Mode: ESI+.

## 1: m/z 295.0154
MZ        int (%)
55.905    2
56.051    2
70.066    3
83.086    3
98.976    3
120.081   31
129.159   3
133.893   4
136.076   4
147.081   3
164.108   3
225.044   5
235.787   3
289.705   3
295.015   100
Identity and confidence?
Composition C13H8N2NaO3S+; not identified further. This ion alone may not settle the call. Elutes at 11.6 min.

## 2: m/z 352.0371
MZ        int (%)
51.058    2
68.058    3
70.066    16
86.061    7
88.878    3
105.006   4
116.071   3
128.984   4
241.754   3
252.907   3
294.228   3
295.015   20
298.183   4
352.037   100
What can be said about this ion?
Composition C15H11N3NaO4S+; not identified further. This ion alone may not settle the call. Elutes at 11.5 min.

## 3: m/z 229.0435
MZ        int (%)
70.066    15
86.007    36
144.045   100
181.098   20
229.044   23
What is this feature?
[M+H]+ of C12H8N2OS, probably Indothiazinone, O=C(c1nccs1)c1c[nH]c2ccccc12. Class: Indoles and derivatives. (p = 0.79). Elutes at 11.6 min.
Fragment ions: 86.007 = C3H4NS+; 144.045 = C9H6NO+ from *C(=O)c1c[nH]c2ccccc12; 229.044 = C12H9N2OS+ precursor
Candidates for C12H8N2OS [M+H]+, with the chance of each: Indothiazinone, O=C(c1nccs1)c1c[nH]c2ccccc12 (0.79); none of these (0.21)

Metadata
Species: Bacillus amyloliquefaciens
MS platform: Q Exactive
Study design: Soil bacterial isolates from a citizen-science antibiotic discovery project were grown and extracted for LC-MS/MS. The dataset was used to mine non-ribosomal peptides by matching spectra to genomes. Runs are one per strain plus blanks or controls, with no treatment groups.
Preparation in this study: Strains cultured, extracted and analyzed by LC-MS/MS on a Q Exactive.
Strain: GZYCT-4
Title: Tiny Earth JGI strains Batch 1
Accession: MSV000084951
